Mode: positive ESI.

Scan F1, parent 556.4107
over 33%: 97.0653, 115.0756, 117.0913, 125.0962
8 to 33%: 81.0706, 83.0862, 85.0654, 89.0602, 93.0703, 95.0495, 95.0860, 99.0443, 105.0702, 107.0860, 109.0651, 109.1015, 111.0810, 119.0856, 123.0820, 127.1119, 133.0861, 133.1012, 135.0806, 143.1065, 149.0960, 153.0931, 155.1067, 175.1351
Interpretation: Fragments with one fitting formula: 135.0806 C9H11O+, 127.1119 C8H15O+, 119.0856 C9H11+, 117.0913 C6H13O2+, 115.0756 C6H11O2+, 111.0810 C7H11O+, 109.1015 C8H13+, 109.0651 C7H9O+, 107.0860 C8H11+, 105.0702 C8H9+, 99.0443 C5H7O2+, 97.0653 C6H9O+, 95.0860 C7H11+, 95.0495 C6H7O+, 93.0703 C7H9+, 89.0602 C4H9O2+, 85.0654 C5H9O+, 83.0862 C6H11+, 81.0706 C6H9+. Possible markers: 89.0602 (polyethylene glycol unit). Observed at 263 s.

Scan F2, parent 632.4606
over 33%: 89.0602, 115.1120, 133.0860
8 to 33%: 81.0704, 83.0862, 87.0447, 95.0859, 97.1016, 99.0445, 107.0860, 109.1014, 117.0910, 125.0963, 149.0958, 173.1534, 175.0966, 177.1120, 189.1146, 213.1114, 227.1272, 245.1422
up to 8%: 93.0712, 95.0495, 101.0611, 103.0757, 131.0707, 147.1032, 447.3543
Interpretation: Fragments with one fitting formula: 131.0707 C6H11O3+, 125.0963 C8H13O+, 115.1120 C7H15O+, 109.1014 C8H13+, 107.0860 C8H11+, 103.0757 C5H11O2+, 99.0445 C5H7O2+, 97.1016 C7H13+, 95.0859 C7H11+, 95.0495 C6H7O+, 89.0602 C4H9O2+, 87.0447 C4H7O2+, 83.0862 C6H11+, 81.0704 C6H9+. Possible markers: 89.0602 (polyethylene glycol unit). Observed at 266 s.

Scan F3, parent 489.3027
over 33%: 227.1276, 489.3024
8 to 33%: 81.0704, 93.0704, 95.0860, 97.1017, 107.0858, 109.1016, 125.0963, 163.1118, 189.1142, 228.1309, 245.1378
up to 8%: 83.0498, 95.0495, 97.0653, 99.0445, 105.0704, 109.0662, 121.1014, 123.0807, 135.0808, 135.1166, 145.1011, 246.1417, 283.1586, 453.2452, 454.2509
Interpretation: Fragments with one fitting formula: 145.1011 C11H13+, 135.1166 C10H15+, 135.0808 C9H11O+, 125.0963 C8H13O+, 123.0807 C8H11O+, 121.1014 C9H13+, 109.1016 C8H13+, 107.0858 C8H11+, 105.0704 C8H9+, 99.0445 C5H7O2+, 97.1017 C7H13+, 97.0653 C6H9O+, 95.0860 C7H11+, 95.0495 C6H7O+, 93.0704 C7H9+, 83.0498 C5H7O+, 81.0704 C6H9+. Observed at 263 s.

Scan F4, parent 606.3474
over 33%: 97.0653 [C6H9O+], 97.1017 [C7H13+], 125.0963 [C8H13O+], 139.0753 [C8H11O2+], 167.0703 [C9H11O3+], 189.1121 [C9H17O4+], 227.1276 [C12H19O4+], 415.2325 [C21H35O8+]
8 to 33%: 81.0705 [C6H9+], 83.0861 [C6H11+], 89.0603 [C4H9O2+], 93.0704 [C7H9+], 95.0497 [C6H7O+], 95.0859 [C7H11+], 107.0860 [C8H11+], 109.1016 [C8H13+], 111.0808 [C7H11O+], 123.0806 [C8H11O+], 135.0806 [C9H11O+], 157.0878, 171.1039 [C12H13N+•], 213.1123 [C11H17O4+], 245.1379 [C12H21O5+], 369.2286 [C20H33O6+], 383.2052 [C20H31O7+], 387.2379 [C20H35O7+], 416.2360, 553.3120
Interpretation: Ion formula probably C29H52NO12+. Observed at 263 s.

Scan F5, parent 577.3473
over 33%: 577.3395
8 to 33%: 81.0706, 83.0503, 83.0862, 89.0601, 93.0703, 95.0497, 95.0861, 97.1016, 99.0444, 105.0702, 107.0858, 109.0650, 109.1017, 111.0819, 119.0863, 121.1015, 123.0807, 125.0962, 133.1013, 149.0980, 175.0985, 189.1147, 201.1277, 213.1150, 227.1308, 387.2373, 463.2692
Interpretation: Formula candidates: C31H49N2O8+ (score 0.11, explains 95%). Fragments with one fitting formula: 123.0807 C8H11O+, 121.1015 C9H13+, 119.0863 C9H11+, 109.1017 C8H13+, 109.0650 C7H9O+, 107.0858 C8H11+, 105.0702 C8H9+, 99.0444 C5H7O2+, 97.1016 C7H13+, 95.0861 C7H11+, 95.0497 C6H7O+, 93.0703 C7H9+, 89.0601 C4H9O2+, 83.0862 C6H11+, 81.0706 C6H9+. Possible markers: 89.0601 (polyethylene glycol unit). Observed at 260 s.

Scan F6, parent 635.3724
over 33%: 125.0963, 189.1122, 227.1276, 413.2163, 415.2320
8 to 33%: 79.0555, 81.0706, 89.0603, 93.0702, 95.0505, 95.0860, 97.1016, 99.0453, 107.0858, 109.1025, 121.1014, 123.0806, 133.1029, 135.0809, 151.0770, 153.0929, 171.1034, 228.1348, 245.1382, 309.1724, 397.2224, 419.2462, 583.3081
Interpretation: Fragments with one fitting formula: 135.0809 C9H11O+, 125.0963 C8H13O+, 123.0806 C8H11O+, 121.1014 C9H13+, 107.0858 C8H11+, 97.1016 C7H13+, 95.0860 C7H11+, 93.0702 C7H9+, 89.0603 C4H9O2+, 81.0706 C6H9+. Observed at 260 s.

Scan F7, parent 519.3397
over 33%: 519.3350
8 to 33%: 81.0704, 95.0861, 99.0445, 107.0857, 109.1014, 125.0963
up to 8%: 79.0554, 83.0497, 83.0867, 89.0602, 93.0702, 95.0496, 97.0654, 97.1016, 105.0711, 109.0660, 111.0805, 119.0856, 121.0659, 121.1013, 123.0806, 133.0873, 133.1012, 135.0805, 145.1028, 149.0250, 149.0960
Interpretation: Fragments with one fitting formula: 125.0963 C8H13O+, 121.1013 C9H13+, 119.0856 C9H11+, 109.1014 C8H13+, 107.0857 C8H11+, 99.0445 C5H7O2+, 97.1016 C7H13+, 97.0654 C6H9O+, 95.0861 C7H11+, 95.0496 C6H7O+, 93.0702 C7H9+, 89.0602 C4H9O2+, 83.0497 C5H7O+, 81.0704 C6H9+. Possible markers: 89.0602 (polyethylene glycol unit). Observed at 264 s.

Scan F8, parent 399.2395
over 33%: 81.0704 [C6H9+], 83.0861 [C6H11+], 95.0859 [C7H11+], 97.1015 [C7H13+], 107.0857 [C8H11+], 109.1015 [C8H13+], 125.0963 [C8H13O+], 187.0753 [C12H11O2+], 189.1120 [C9H17O4+], 227.1273 [C12H19O4+], 359.2197, 399.2403 [C21H35O7+ (precursor)]
8 to 33%: 79.0547 [C6H7+], 85.0653 [C5H9O+], 89.0602 [C4H9O2+], 93.0704 [C7H9+], 95.0496 [C6H7O+], 99.0445 [C5H7O2+], 109.0651 [C7H9O+], 111.0818, 119.0860 [C9H11+], 121.1016 [C9H13+], 123.0805 [C8H11O+], 133.0863, 135.0804 [C9H11O+], 137.0977, 147.1169 [C11H15+], 173.1194
Interpretation: Ion formula probably C21H35O7+. This scan alone may not settle the call. Observed at 268 s.

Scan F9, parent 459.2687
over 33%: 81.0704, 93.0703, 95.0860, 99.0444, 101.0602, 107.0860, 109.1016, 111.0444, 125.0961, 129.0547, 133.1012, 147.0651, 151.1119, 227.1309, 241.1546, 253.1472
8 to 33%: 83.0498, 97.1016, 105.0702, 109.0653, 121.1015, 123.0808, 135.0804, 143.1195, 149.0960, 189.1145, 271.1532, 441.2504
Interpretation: Formula candidates: C22H39N2O8+ (score 0.11, explains 91%). Fragments with one fitting formula: 123.0808 C8H11O+, 121.1015 C9H13+, 111.0444 C6H7O2+, 109.1016 C8H13+, 109.0653 C7H9O+, 107.0860 C8H11+, 105.0702 C8H9+, 101.0602 C5H9O2+, 99.0444 C5H7O2+, 97.1016 C7H13+, 95.0860 C7H11+, 93.0703 C7H9+, 83.0498 C5H7O+, 81.0704 C6H9+. Observed at 262 s.

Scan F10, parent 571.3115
over 33%: 97.0653 [C6H9O+], 97.1016 [C7H13+], 107.0858 [C8H11+], 125.0963 [C8H13O+], 139.0753 [C8H11O2+], 189.1121 [C9H17O4+], 227.1276 [C12H19O4+], 415.2324 [C21H35O8+]
8 to 33%: 79.0548 [C6H7+], 81.0712, 83.0861 [C6H11+], 89.0603 [C4H9O2+], 93.0704 [C7H9+], 95.0497 [C6H7O+], 95.0861 [C7H11+], 99.0446 [C5H7O2+], 101.0602 [C5H9O2+], 109.0651 [C7H9O+], 109.1015 [C8H13+], 111.0820, 119.0857 [C9H11+], 123.0807 [C8H11O+], 133.1028, 135.0803 [C9H11O+], 143.1065 [C8H15O2+], 153.0908 [C9H13O2+], 163.1123 [C11H15O+], 416.2363
Interpretation: Ion C29H47O11+, likely [M+H]+ of C29H46O11; structure open. Observed at 261 s.

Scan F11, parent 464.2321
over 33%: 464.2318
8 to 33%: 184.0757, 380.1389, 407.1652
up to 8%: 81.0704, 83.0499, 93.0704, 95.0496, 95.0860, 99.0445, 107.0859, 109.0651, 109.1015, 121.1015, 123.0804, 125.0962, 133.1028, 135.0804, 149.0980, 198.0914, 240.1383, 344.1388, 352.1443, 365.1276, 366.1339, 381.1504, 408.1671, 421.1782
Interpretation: Formula candidates: C30H30N3O2+ (score 0.23, explains 92%). Fragments with one fitting formula: 121.1015 C9H13+, 109.1015 C8H13+, 109.0651 C7H9O+, 107.0859 C8H11+, 99.0445 C5H7O2+, 95.0860 C7H11+, 95.0496 C6H7O+, 93.0704 C7H9+, 83.0499 C5H7O+, 81.0704 C6H9+. Observed at 262 s.

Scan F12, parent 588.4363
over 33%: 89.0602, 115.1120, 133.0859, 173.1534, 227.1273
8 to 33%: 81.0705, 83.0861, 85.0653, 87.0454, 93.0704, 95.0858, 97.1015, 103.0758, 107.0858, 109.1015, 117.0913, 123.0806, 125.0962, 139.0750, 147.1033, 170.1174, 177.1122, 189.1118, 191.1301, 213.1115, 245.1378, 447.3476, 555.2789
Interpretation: Fragments with one fitting formula: 123.0806 C8H11O+, 117.0913 C6H13O2+, 115.1120 C7H15O+, 109.1015 C8H13+, 107.0858 C8H11+, 103.0758 C5H11O2+, 97.1015 C7H13+, 95.0858 C7H11+, 93.0704 C7H9+, 89.0602 C4H9O2+, 85.0653 C5H9O+, 83.0861 C6H11+, 81.0705 C6H9+. Possible markers: 89.0602 (polyethylene glycol unit). Observed at 267 s.

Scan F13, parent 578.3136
over 33%: 125.0962 [C8H13O+], 189.1120 [C9H17O4+], 227.1275 [C12H19O4+]
8 to 33%: 81.0704 [C6H9+], 83.0497 [C5H7O+], 83.0860 [C6H11+], 93.0702 [C7H9+], 95.0860 [C7H11+], 97.1016 [C7H13+], 107.0858 [C8H11+], 111.0445 [C6H7O2+], 135.0809 [C9H11O+], 153.0907 [C9H13O2+], 185.0807 [C9H13O4+], 213.1118 [C11H17O4+], 228.1310, 245.1380 [C12H21O5+], 355.1743 [C18H27O7+], 363.2147, 373.1848 [C18H29O8+], 397.2220 [C21H33O7+], 415.2323 [C21H35O8+], 463.2660, 525.2687 [C27H41O10+ (loss of 2 H2O + NH3)], 543.2756
up to 8%: 101.0600 [C5H9O2+], 171.1025 [C9H15O3+], 416.2356
Interpretation: Ion formula probably C27H48NO12+. Observed at 267 s.

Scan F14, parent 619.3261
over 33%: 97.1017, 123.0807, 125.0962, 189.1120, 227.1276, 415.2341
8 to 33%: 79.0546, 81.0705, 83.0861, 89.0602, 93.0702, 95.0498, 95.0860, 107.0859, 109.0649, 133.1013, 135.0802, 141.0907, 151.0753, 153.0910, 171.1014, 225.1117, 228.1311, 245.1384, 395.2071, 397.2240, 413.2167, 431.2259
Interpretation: Formula candidates: C37H47O8+ (score 0.55, explains 96%). If right, neutral C37H46O8, [M+H]+. Under C37H47O8+: assigned ions: 415.2341 C21H35O8+, 413.2167 C21H33O8+, 397.2240 C21H33O7+, 395.2071 C21H31O7+, 245.1384 C12H21O5+, 227.1276 C12H19O4+, 225.1117 C12H17O4+, 189.1120 C9H17O4+, 171.1014 C9H15O3+, 153.0910 C9H13O2+, 151.0753 C9H11O2+, 141.0907 C8H13O2+, 135.0802 C9H11O+, 125.0962 C8H13O+, 123.0807 C8H11O+, 109.0649 C7H9O+, 107.0859 C8H11+, 97.1017 C7H13+, 95.0860 C7H11+, 95.0498 C6H7O+, 93.0702 C7H9+, 83.0861 C6H11+, 81.0705 C6H9+, 79.0546 C6H7+. Observed at 265 s.

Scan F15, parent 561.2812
over 33%: 83.0861 [C6H11+], 89.0602, 125.0963 [C8H13O+], 189.1122 [C9H17O4+], 213.1119, 227.1276
8 to 33%: 81.0705 [C6H9+], 93.0704 [C7H9+], 95.0860 [C7H11+], 97.0652 [C6H9O+], 97.1016 [C7H13+], 107.0859 [C8H11+], 111.0806 [C7H11O+], 125.0599 [C7H9O2+], 133.0861, 139.0756, 143.0703 [C7H11O3+], 153.0908 [C9H13O2+], 157.0871 [C8H13O3+], 175.0977, 199.0962 [C10H15O4+], 245.1375, 289.2151, 373.1858, 383.2059, 387.2014, 401.2162, 525.2673 [C27H37N6O3S+ (loss of 2 H2O)]
Interpretation: Ion formula probably C27H41N6O5S+. The call may need more than this one scan. Observed at 265 s.

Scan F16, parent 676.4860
over 33%: 89.0602 [C4H9O2+], 115.1120 [C7H15O+], 133.0860, 227.1274 [C12H19O4+]
8 to 33%: 81.0708 [C6H9+], 87.0446 [C4H7O2+], 93.0703 [C7H9+], 95.0504, 95.0859 [C7H11+], 97.1017 [C7H13+], 99.0453, 107.0858 [C8H11+], 109.0662, 109.1025, 117.0925, 119.0869, 121.1024, 123.0820, 125.0962 [C8H13O+], 173.1536 [C10H21O2+], 177.1120 [C8H17O4+], 189.1118 [C9H17O4+], 447.3539, 455.2363
up to 8%: 83.0868, 85.0660, 153.0928, 175.0984
Interpretation: Ion C32H70NO13+, likely [M+NH4]+ of C32H66O13; structure open. Likely class: Organooxygen compounds. This scan alone may not settle the call. Observed at 267 s.

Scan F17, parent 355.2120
over 33%: 107.0859 [C8H11+], 167.1066 [C10H15O2+]
8 to 33%: 81.0705 [C6H9+], 93.0703 [C7H9+], 95.0860 [C7H11+], 97.1017 [C7H13+], 121.1014 [C9H13+], 125.0963 [C8H13O+], 149.0960 [C10H13O+], 168.1101, 189.1120 [C9H17O4+], 300.1486
up to 8%: 83.0869, 85.0654 [C5H9O+], 89.0602 [C4H9O2+], 91.0556, 95.0496 [C6H7O+], 97.0652, 105.0702 [C8H9+], 108.0891, 109.0663, 109.1014 [C8H13+], 111.0807 [C7H11O+], 119.0856 [C9H11+], 131.0871, 133.1013, 135.0822, 153.0916 [C9H13O2+]
Interpretation: Ion C19H31O6+, likely [M+H]+ of C19H30O6; structure open. Observed at 264 s.

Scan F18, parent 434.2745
over 33%: 109.1015 [C8H13+], 125.0962 [C8H13O+], 189.1120 [C9H17O4+], 227.1276 [C12H19O4+], 229.1432 [C12H21O4+], 245.1376 [C12H21O5+], 399.2376 [C21H35O7+ (loss of H2O + NH3)]
8 to 33%: 81.0705 [C6H9+], 83.0861 [C6H11+], 95.0860 [C7H11+], 97.1016 [C7H13+], 107.0859 [C8H11+], 119.0857 [C9H11+], 135.0806 [C9H11O+], 173.1175 [C9H17O3+], 228.1309, 400.2404
up to 8%: 89.0602 [C4H9O2+], 93.0703 [C7H9+], 97.0662, 99.0446 [C5H7O2+], 109.0652 [C7H9O+], 111.0807 [C7H11O+], 121.1015 [C9H13+], 153.0909 [C9H13O2+], 155.1066 [C9H15O2+], 171.1035, 246.1455
Interpretation: Ion C21H40NO8+, likely [M+NH4]+ of C21H36O8; structure open. Observed at 264 s.

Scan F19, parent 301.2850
over 33%: 240.2320 [C15H30NO+ (loss of C2H7NO)]
8 to 33%: 241.2353, 301.2846 [C17H37N2O2+ (precursor)]
up to 8%: 95.0860, 109.1014, 133.1012
Interpretation: [M+H]+ of C17H36N2O2; probably lauramidopropyl dimethylamine oxide, CCCCCCCCCCCC(=O)NCCC[N+](C)(C)[O-] or a near isomer. Likely class: Fatty Acyls. Observed at 265 s.
Ranked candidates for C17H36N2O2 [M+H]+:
lauramidopropyl dimethylamine oxide, CCCCCCCCCCCC(=O)NCCC[N+](C)(C)[O-] 76%
something else 24%

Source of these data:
Listed for the study as a whole: Homo sapiens, environmental samples
MS platform: Orbitrap (Q-Exactive)
Study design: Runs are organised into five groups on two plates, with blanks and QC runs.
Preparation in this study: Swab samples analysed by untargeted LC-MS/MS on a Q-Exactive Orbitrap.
Material: swab
Accession: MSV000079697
